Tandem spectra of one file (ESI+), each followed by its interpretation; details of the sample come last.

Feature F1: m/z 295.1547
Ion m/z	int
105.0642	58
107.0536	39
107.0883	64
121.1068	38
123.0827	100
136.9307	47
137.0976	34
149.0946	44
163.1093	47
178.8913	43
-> Ion formula probably C16H23O5+. Some main peaks are unassigned, so the spectrum may be mixed. Eluted at 16.0 min.

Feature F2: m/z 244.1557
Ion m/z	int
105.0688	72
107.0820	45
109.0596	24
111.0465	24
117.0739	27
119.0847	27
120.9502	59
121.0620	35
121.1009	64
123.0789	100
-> Likely formula C12H18O4 ([M+NH4]+, ion C12H22NO4+). Some main peaks are unassigned, so the spectrum may be mixed. Eluted at 16.1 min.

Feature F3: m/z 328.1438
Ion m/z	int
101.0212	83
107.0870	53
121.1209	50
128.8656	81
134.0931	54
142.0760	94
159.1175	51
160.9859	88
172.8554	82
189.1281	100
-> Fragments with one fitting formula: 159.1175 C12H15+. Formula: undetermined. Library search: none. Eluted at 16.1 min.

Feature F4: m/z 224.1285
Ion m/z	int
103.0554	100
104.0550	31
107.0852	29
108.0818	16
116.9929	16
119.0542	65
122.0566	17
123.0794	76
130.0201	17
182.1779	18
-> Ion formula probably C12H18NO3+. Some main peaks are unassigned, so the spectrum may be mixed. Eluted at 16.2 min.

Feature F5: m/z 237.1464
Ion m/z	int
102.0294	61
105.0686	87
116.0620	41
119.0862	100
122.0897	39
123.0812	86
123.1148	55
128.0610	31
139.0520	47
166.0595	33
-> Formula: undetermined. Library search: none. Eluted at 16.2 min.

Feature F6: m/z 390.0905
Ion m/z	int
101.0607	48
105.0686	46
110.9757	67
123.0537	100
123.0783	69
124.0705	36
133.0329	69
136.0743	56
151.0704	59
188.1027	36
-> Fragments with one fitting formula: 101.0607 C5H9O2+. Formula: undetermined. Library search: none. Eluted at 16.2 min.

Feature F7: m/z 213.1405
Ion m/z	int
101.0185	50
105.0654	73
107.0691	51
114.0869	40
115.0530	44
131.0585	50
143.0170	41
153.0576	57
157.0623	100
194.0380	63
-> Formula: undetermined. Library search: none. Eluted at 16.2 min.

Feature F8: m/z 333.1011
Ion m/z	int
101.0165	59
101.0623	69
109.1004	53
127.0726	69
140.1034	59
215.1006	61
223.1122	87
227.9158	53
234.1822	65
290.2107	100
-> Formula: undetermined. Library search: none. Eluted at 16.2 min.

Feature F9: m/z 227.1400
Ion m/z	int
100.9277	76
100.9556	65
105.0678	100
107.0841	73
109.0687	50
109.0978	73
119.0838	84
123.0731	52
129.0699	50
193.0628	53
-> Formula: undetermined. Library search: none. Eluted at 16.3 min.

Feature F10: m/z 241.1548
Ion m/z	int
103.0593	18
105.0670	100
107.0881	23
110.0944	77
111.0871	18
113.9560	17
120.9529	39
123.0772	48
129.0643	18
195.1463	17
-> Ion formula probably C12H21N2O3+. Some main peaks are unassigned, so the spectrum may be mixed. Eluted at 16.3 min.

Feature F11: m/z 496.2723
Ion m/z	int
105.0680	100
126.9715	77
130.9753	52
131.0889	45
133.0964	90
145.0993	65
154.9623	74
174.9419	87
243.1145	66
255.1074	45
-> Ion formula probably C26H42NO6S+. This scan alone may not settle the call. Some main peaks are unassigned, so the spectrum may be mixed. Eluted at 16.3 min.

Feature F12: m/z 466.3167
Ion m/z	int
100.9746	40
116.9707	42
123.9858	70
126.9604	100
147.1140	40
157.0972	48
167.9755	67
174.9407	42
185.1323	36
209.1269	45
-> Ion formula C26H44NO6+; adduct and structure open. Some main peaks are unassigned, so the spectrum may be mixed. Eluted at 16.4 min.

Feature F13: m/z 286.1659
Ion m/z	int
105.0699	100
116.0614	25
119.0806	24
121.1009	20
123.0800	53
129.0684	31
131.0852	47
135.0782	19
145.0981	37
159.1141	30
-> Ion formula probably C14H24NO5+. Eluted at 16.5 min.

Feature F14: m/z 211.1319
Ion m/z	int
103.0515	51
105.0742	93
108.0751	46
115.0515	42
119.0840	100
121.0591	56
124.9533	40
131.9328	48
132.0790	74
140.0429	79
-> Formula: undetermined. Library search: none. Eluted at 16.5 min.

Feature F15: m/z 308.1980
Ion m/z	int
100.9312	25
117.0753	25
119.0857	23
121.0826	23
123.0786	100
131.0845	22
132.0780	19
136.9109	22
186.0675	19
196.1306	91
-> Fragments with one fitting formula: 119.0857 C9H11+. Formula: undetermined. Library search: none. Eluted at 16.5 min.

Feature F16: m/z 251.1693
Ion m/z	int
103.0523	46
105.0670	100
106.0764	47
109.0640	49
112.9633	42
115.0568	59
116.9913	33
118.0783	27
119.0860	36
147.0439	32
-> Formula: undetermined. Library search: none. Eluted at 16.5 min.

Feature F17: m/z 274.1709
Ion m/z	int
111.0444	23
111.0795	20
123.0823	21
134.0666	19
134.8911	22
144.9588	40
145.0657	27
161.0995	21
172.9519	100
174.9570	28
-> Formula: undetermined. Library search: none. Eluted at 16.5 min.

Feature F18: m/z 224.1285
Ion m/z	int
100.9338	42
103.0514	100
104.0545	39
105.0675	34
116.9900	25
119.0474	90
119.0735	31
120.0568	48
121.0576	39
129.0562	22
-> Ion formula probably C12H18NO3+. Some main peaks are unassigned, so the spectrum may be mixed. Eluted at 16.6 min.

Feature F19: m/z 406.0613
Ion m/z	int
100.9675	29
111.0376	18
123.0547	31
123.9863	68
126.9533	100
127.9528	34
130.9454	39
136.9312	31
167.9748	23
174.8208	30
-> Formula: undetermined. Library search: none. Eluted at 16.6 min.

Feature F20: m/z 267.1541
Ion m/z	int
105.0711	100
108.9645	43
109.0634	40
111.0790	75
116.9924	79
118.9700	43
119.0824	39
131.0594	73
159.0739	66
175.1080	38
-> Formula: undetermined. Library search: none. Eluted at 16.7 min.

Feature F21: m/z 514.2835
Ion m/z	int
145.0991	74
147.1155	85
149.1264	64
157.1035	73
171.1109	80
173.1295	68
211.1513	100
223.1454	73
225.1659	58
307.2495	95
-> Ion formula C26H44NO7S+; adduct and structure open. This scan alone may not settle the call. Eluted at 16.7 min.

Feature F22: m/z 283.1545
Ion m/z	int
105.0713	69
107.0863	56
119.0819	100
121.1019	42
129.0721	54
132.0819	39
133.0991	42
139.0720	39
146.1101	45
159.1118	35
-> Likely formula C15H22O5 ([M+H]+, ion C15H23O5+). Some main peaks are unassigned, so the spectrum may be mixed. Eluted at 16.7 min.

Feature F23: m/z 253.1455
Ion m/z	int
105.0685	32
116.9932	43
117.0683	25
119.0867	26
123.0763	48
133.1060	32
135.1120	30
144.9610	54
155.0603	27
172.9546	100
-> Formula: undetermined. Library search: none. Eluted at 16.7 min.

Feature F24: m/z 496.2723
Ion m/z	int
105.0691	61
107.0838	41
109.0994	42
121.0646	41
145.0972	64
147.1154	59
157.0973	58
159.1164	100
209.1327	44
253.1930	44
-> Likely formula C26H41NO6S ([M+H]+, ion C26H42NO6S+). Eluted at 16.8 min.

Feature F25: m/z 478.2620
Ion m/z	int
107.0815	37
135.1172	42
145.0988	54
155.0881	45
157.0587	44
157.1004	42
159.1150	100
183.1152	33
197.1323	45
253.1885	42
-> Ion formula probably C26H40NO5S+. This scan alone may not settle the call. Eluted at 16.8 min.

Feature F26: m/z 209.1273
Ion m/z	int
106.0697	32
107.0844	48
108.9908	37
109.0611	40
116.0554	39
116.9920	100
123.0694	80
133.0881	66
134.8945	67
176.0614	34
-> Formula: undetermined. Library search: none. Eluted at 16.8 min.

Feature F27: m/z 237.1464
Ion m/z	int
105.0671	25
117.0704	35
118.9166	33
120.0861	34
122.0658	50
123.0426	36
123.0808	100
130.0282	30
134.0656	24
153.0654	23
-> Formula: undetermined. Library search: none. Eluted at 16.9 min.

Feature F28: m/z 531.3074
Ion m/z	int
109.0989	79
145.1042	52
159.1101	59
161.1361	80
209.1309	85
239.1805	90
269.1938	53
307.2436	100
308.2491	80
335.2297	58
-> Formula: undetermined. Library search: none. Eluted at 16.9 min.

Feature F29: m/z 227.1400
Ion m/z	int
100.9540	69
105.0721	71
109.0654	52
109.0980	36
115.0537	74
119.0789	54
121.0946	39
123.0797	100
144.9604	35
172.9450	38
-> Fragments with one fitting formula: 109.0654 C7H9O+. Formula: undetermined. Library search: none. Eluted at 16.9 min.

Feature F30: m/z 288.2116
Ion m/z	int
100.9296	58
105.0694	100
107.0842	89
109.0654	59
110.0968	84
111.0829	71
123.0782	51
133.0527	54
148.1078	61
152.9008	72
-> Fragments with one fitting formula: 110.0968 C7H12N+. Formula: undetermined. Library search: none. Eluted at 16.9 min.

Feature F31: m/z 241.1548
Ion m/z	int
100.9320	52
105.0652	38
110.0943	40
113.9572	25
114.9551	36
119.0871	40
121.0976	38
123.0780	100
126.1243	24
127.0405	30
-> Ion formula probably C12H21N2O3+. Some main peaks are unassigned, so the spectrum may be mixed. Eluted at 16.9 min.

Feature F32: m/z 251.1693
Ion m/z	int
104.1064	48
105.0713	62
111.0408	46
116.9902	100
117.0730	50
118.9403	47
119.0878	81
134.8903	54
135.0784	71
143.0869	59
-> Fragments with one fitting formula: 104.1064 C5H14NO+. Often a marker: 104.1064 (choline); isomers are possible. Formula: undetermined. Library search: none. Eluted at 16.9 min.

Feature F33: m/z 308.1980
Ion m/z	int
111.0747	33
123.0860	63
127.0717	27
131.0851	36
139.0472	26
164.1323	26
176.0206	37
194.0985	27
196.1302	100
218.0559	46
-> Fragments with one fitting formula: 131.0851 C10H11+. Formula: undetermined. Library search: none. Eluted at 17.0 min.

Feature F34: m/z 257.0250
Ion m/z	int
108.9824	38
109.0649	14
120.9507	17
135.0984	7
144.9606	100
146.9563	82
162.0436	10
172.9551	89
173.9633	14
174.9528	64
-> Reads as inorganic or metal-containing ion. Eluted at 17.0 min.

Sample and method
Listed for the study as a whole: rat, mouse
MS platform: 6530 QTOF/MS
Preparation in this study: Plasma samples from orally dosed animals analysed by LC-MS/MS on an Agilent 6530 QTOF.
Material: plasma
Time: 2 h
Data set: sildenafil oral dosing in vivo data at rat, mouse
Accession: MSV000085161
